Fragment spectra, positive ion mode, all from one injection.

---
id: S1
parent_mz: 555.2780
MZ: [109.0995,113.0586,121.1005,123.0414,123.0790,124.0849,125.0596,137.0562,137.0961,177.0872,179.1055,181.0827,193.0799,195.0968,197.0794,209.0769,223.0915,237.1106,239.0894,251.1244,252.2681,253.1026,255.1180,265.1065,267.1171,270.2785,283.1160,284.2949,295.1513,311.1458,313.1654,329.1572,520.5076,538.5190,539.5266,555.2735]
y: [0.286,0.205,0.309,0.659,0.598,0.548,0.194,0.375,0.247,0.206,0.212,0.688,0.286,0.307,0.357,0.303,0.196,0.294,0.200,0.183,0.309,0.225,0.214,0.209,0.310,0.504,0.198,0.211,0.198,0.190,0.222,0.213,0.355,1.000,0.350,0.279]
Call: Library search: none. No confident formula. By mass alone: 121.1005 C9H13+, 113.0586 C6H9O2+. RT = 10.7 min

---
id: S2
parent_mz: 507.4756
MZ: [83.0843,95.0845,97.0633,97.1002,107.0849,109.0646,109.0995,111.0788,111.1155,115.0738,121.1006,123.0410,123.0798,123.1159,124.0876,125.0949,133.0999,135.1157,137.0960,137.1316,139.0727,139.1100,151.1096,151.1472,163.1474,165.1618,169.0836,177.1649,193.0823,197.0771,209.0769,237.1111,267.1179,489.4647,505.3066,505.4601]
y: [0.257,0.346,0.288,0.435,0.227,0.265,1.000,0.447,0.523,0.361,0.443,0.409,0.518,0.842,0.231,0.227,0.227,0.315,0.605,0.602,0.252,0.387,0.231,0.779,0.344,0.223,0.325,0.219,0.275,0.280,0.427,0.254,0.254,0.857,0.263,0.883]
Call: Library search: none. No confident formula. By mass alone: 165.1618 C12H21+, 163.1474 C12H19+, 151.1472 C11H19+, 137.1316 C10H17+, 135.1157 C10H15+, 133.0999 C10H13+, 125.0949 C8H13O+, 123.1159 C9H15+, 121.1006 C9H13+, 111.1155 C8H15+, 109.0646 C7H9O+, 107.0849 C8H11+, 97.1002 C7H13+, 95.0845 C7H11+, 83.0843 C6H11+. RT = 10.4 min

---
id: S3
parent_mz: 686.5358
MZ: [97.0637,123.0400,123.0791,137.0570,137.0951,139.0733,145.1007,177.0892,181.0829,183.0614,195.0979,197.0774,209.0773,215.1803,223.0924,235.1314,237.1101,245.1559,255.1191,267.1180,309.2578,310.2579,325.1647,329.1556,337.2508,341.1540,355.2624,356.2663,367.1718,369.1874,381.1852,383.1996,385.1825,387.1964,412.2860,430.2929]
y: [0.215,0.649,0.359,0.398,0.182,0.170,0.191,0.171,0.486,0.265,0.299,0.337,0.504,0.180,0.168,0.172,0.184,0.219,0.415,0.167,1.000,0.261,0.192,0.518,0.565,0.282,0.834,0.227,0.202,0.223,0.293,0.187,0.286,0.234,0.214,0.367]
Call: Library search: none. No confident formula. By mass alone: 145.1007 C11H13+, 137.0951 C9H13O+. RT = 10.6 min

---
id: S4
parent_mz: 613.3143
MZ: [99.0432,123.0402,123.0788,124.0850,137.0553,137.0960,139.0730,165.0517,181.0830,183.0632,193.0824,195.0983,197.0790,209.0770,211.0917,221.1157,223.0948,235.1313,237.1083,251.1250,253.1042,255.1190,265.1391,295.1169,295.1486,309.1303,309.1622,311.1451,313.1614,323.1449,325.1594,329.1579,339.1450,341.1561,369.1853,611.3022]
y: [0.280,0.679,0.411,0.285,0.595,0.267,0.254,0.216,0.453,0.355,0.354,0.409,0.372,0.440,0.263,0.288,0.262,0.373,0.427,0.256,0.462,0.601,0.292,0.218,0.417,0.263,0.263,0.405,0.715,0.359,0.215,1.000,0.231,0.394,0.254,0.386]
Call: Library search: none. No confident formula. By mass alone: 99.0432 C5H7O2+. RT = 10.4 min

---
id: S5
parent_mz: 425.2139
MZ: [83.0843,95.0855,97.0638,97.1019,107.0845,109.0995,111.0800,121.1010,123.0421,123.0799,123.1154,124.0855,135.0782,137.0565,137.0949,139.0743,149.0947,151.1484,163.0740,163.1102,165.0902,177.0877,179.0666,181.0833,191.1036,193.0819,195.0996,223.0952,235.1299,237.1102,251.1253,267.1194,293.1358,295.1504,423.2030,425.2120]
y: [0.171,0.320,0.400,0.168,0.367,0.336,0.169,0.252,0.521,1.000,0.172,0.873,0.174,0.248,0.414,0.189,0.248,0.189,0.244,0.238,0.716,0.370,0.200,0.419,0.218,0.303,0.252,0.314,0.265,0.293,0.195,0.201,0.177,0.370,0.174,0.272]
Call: Ion C20H34NaO8+, likely [M+Na]+ of C20H34O8; structure open. A better scan would help confirm this. RT = 10.6 min.
Assigned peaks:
m/z 425.2120 C20H34NaO8+ precursor
m/z 295.1504 C14H24NaO5+
m/z 251.1253 C14H19O4+
m/z 223.0952 C12H15O4+
m/z 195.0996 C11H15O3+
m/z 193.0819 C9H14NaO3+
m/z 191.1036 C10H16NaO2+
m/z 179.0666 C8H12NaO3+
m/z 177.0877 C9H14NaO2+
m/z 165.0902 C10H13O2+
m/z 163.1102 C11H15O+
m/z 163.0740 C10H11O2+
m/z 149.0947 C10H13O+
m/z 139.0743 C8H11O2+
m/z 137.0949 C9H13O+
m/z 123.1154 C9H15+
m/z 121.1010 C9H13+
m/z 111.0800 C7H11O+
m/z 109.0995 C8H13+
m/z 107.0845 C8H11+
m/z 97.0638 C6H9O+
m/z 95.0855 C7H11+
m/z 83.0843 C6H11+

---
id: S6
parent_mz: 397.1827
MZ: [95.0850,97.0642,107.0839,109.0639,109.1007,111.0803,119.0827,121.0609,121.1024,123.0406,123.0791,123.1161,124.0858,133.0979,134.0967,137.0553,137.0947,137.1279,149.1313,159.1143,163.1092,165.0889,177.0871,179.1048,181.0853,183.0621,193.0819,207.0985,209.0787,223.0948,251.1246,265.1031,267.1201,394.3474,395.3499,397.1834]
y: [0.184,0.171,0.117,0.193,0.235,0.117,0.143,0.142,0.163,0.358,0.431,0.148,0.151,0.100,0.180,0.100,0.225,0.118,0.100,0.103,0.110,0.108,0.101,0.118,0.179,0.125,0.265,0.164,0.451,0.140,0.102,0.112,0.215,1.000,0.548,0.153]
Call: Ion formula probably C18H30NaO8+. RT = 10.3 min.
Assigned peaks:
m/z 397.1834 C18H30NaO8+ precursor
m/z 267.1201 C14H19O5+
m/z 265.1031 C12H18NaO5+
m/z 223.0948 C12H15O4+
m/z 207.0985 C10H16NaO3+
m/z 193.0819 C9H14NaO3+
m/z 183.0621 C7H12NaO4+
m/z 179.1048 C11H15O2+
m/z 177.0871 C9H14NaO2+
m/z 165.0889 C10H13O2+
m/z 149.1313 C11H17+
m/z 137.0947 C9H13O+
m/z 123.1161 C9H15+
m/z 121.0609 C6H10NaO+
m/z 111.0803 C7H11O+
m/z 109.1007 C8H13+
m/z 109.0639 C7H9O+
m/z 107.0839 C8H11+
m/z 97.0642 C6H9O+
m/z 95.0850 C7H11+

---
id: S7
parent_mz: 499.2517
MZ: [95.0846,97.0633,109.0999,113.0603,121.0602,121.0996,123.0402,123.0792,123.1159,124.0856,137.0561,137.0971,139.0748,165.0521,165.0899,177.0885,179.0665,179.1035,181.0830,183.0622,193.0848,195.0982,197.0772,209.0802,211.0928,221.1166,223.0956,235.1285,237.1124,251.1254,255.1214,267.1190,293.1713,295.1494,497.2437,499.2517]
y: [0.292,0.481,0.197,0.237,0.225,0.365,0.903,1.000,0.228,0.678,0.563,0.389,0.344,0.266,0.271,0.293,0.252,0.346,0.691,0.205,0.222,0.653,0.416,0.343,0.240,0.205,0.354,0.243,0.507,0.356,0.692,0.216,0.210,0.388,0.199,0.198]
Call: Ion formula probably C23H40NaO10+. RT = 10.6 min.
Assigned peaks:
m/z 499.2517 C23H40NaO10+ precursor
m/z 295.1494 C14H24NaO5+
m/z 293.1713 C17H25O4+
m/z 267.1190 C12H20NaO5+
m/z 251.1254 C14H19O4+
m/z 235.1285 C12H20NaO3+
m/z 223.0956 C12H15O4+
m/z 211.0928 C9H16NaO4+
m/z 195.0982 C9H16NaO3+
m/z 193.0848 C11H13O3+
m/z 183.0622 C7H12NaO4+
m/z 179.1035 C9H16NaO2+
m/z 179.0665 C8H12NaO3+
m/z 165.0899 C10H13O2+
m/z 139.0748 C8H11O2+
m/z 123.1159 C9H15+
m/z 121.0996 C9H13+
m/z 109.0999 C8H13+
m/z 97.0633 C6H9O+
m/z 95.0846 C7H11+

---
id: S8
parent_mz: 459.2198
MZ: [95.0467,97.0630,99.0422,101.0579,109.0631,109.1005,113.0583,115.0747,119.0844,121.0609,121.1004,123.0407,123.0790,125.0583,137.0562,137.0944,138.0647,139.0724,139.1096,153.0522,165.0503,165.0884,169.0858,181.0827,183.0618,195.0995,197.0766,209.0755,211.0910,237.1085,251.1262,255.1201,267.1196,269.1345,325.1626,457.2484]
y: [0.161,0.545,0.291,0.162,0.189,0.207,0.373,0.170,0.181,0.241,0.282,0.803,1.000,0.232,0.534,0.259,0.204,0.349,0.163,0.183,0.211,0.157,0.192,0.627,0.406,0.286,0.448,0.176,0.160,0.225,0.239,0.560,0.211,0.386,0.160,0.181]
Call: Ion formula probably C20H36NaO10+. This ion alone may not settle the call. RT = 10.2 min.
Assigned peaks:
m/z 325.1626 C17H25O6+
m/z 269.1345 C12H22NaO5+
m/z 251.1262 C14H19O4+
m/z 195.0995 C11H15O3+
m/z 183.0618 C7H12NaO4+
m/z 165.0503 C7H10NaO3+
m/z 139.0724 C6H12NaO2+
m/z 137.0944 C9H13O+
m/z 125.0583 C7H9O2+
m/z 121.1004 C9H13+
m/z 121.0609 C6H10NaO+
m/z 119.0844 C9H11+
m/z 115.0747 C6H11O2+
m/z 113.0583 C6H9O2+
m/z 109.1005 C8H13+
m/z 109.0631 C7H9O+
m/z 95.0467 C4H8NaO+

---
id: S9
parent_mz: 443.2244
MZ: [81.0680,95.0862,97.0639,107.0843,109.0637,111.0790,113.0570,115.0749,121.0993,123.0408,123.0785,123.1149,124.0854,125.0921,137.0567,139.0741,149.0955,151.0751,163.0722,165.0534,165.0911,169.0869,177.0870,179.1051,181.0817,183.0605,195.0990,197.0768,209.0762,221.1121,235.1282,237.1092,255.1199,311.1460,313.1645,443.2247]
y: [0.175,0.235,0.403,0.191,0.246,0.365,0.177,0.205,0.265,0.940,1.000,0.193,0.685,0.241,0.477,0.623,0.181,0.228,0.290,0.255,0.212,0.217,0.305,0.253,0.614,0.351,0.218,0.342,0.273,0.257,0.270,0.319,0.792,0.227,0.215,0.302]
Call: Ion formula probably C20H36NaO9+. A better scan would help confirm this. RT = 10.5 min.
Assigned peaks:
m/z 443.2247 C20H36NaO9+ precursor
m/z 235.1282 C12H20NaO3+
m/z 183.0605 C7H12NaO4+
m/z 179.1051 C11H15O2+
m/z 177.0870 C9H14NaO2+
m/z 165.0534 C9H9O3+
m/z 163.0722 C8H12NaO2+
m/z 151.0751 C9H11O2+
m/z 149.0955 C10H13O+
m/z 139.0741 C8H11O2+
m/z 125.0921 C6H14NaO+
m/z 123.1149 C9H15+
m/z 121.0993 C9H13+
m/z 115.0749 C6H11O2+
m/z 113.0570 C4H10NaO2+
m/z 111.0790 C7H11O+
m/z 109.0637 C7H9O+
m/z 107.0843 C8H11+
m/z 97.0639 C6H9O+

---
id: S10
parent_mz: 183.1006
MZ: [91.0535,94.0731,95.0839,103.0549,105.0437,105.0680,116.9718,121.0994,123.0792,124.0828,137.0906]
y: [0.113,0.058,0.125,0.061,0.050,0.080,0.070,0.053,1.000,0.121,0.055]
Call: Ion formula probably C10H15O3+. A better scan would help confirm this. RT = 10.5 min.
Assigned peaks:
m/z 121.0994 C9H13+ (CH2O3 lost)
m/z 95.0839 C7H11+ (C3H4O3 lost)
m/z 91.0535 C7H7+ (C3H8O3 lost)

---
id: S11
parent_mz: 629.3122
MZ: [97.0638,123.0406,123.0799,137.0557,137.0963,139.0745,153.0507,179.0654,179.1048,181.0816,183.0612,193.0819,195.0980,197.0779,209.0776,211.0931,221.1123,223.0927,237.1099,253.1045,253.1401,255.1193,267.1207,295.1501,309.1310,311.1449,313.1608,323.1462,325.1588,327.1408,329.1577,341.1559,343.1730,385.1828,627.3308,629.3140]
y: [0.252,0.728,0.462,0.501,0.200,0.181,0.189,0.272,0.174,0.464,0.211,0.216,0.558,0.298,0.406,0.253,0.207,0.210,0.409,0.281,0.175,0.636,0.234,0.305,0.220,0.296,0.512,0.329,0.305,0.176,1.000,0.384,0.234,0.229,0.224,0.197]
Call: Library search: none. No confident formula. By mass alone: 139.0745 C8H11O2+, 97.0638 C6H9O+. RT = 10.3 min

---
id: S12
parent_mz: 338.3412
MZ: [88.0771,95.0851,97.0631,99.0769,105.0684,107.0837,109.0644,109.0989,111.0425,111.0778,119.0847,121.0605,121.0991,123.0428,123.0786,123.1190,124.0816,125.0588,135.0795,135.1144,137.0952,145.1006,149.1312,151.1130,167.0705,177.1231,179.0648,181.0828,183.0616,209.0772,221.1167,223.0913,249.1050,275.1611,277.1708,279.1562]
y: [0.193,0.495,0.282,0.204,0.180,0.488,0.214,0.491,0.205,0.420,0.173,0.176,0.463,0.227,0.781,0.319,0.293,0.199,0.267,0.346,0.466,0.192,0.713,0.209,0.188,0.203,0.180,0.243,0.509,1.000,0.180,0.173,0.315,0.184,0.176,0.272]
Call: Ion formula probably C22H44NO+. The call may need more than this one scan. Much of the strong signal is not assigned to this ion. RT = 10.2 min

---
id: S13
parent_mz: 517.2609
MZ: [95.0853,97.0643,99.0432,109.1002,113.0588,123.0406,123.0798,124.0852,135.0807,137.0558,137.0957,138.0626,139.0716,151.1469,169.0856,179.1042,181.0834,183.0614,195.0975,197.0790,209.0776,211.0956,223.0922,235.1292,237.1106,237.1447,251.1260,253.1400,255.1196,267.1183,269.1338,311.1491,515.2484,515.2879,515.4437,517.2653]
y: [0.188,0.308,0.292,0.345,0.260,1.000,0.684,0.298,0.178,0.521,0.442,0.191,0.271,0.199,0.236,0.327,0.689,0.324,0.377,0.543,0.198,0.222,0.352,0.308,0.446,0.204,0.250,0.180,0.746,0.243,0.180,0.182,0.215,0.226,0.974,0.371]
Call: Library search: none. No confident formula. By mass alone: 151.1469 C11H19+, 137.0957 C9H13O+, 113.0588 C6H9O2+, 109.1002 C8H13+, 99.0432 C5H7O2+, 97.0643 C6H9O+, 95.0853 C7H11+. RT = 10.3 min

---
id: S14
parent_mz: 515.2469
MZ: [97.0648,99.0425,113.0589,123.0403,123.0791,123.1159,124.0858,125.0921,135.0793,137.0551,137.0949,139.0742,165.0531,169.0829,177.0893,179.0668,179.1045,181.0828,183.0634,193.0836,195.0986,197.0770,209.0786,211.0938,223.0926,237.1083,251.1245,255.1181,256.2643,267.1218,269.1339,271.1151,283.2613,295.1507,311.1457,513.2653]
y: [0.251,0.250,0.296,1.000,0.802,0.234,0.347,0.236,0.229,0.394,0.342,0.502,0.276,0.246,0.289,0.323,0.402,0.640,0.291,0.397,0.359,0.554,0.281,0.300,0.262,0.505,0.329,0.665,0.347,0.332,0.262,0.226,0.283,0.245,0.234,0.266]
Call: Ion formula probably C21H35N6O9+. The call may need more than this one scan. RT = 10.5 min.
Assigned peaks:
m/z 311.1457 C16H23O6+
m/z 271.1151 C13H19O6+
m/z 269.1339 C10H17N6O3+
m/z 267.1218 C15H15N4O+
m/z 251.1245 C12H17N3O3+•
m/z 223.0926 C8H11N6O2+
m/z 211.0938 C9H13N3O3+•
m/z 195.0986 C9H13N3O2+•
m/z 193.0836 C11H13O3+
m/z 183.0634 C9H11O4+
m/z 179.1045 C11H15O2+
m/z 179.0668 C6H7N6O+
m/z 177.0893 C11H13O2+
m/z 165.0531 C9H9O3+
m/z 139.0742 C8H11O2+
m/z 137.0949 C9H13O+
m/z 135.0793 C9H11O+
m/z 124.0858 C6H10N3+
m/z 123.1159 C9H15+
m/z 113.0589 C6H9O2+
m/z 99.0425 C5H7O2+
m/z 97.0648 C6H9O+

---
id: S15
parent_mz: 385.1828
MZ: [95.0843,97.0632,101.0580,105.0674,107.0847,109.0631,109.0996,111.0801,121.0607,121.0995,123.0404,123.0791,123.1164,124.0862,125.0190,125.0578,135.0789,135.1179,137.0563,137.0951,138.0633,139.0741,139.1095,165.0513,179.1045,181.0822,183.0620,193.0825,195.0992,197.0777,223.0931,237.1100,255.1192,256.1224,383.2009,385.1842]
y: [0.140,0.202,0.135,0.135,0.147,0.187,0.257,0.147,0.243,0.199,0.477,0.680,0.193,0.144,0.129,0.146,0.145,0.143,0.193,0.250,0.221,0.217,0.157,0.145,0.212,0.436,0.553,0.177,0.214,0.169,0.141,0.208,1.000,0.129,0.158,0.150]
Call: Ion C17H30NaO8+, likely [M+Na]+ of C17H30O8; structure open. A better scan would help confirm this. RT = 10.3 min.
Assigned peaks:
m/z 385.1842 C17H30NaO8+ precursor
m/z 223.0931 C10H16NaO4+
m/z 195.0992 C11H15O3+
m/z 193.0825 C9H14NaO3+
m/z 183.0620 C7H12NaO4+
m/z 179.1045 C11H15O2+
m/z 165.0513 C7H10NaO3+
m/z 139.0741 C8H11O2+
m/z 137.0951 C9H13O+
m/z 135.0789 C9H11O+
m/z 125.0578 C7H9O2+
m/z 125.0190 C4H6NaO3+
m/z 123.1164 C9H15+
m/z 121.0995 C9H13+
m/z 121.0607 C6H10NaO+
m/z 111.0801 C7H11O+
m/z 109.0996 C8H13+
m/z 109.0631 C7H9O+
m/z 107.0847 C8H11+
m/z 101.0580 C5H9O2+
m/z 97.0632 C6H9O+
m/z 95.0843 C7H11+

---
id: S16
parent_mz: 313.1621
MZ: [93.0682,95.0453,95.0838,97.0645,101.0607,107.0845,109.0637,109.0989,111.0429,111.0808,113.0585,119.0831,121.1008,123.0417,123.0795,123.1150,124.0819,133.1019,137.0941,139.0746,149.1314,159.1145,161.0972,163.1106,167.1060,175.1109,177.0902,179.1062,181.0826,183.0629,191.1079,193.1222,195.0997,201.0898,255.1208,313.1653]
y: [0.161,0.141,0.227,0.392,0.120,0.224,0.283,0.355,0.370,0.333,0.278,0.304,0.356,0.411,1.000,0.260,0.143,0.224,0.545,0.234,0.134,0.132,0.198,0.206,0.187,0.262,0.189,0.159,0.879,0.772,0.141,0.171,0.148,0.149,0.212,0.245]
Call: Ion formula probably C14H26NaO6+. This ion alone may not settle the call. RT = 10.5 min.
Assigned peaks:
m/z 195.0997 C11H15O3+
m/z 179.1062 C11H15O2+
m/z 177.0902 C11H13O2+
m/z 175.1109 C12H15O+
m/z 167.1060 C10H15O2+
m/z 163.1106 C11H15O+
m/z 149.1314 C11H17+
m/z 139.0746 C8H11O2+
m/z 137.0941 C9H13O+
m/z 123.1150 C9H15+
m/z 121.1008 C9H13+
m/z 113.0585 C6H9O2+
m/z 111.0429 C6H7O2+
m/z 109.0637 C7H9O+
m/z 107.0845 C8H11+
m/z 97.0645 C6H9O+
m/z 95.0838 C7H11+
m/z 95.0453 C4H8NaO+
m/z 93.0682 C7H9+

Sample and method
Species named by the depositors: Homo sapiens
MS platform: maXis
Preparation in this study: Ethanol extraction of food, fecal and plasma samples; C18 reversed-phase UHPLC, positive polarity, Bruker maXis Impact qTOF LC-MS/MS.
Extract: ethanol
Method: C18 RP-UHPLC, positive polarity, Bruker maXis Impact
Data set: CIAO C18-LC-MS/MS Positive Polarity
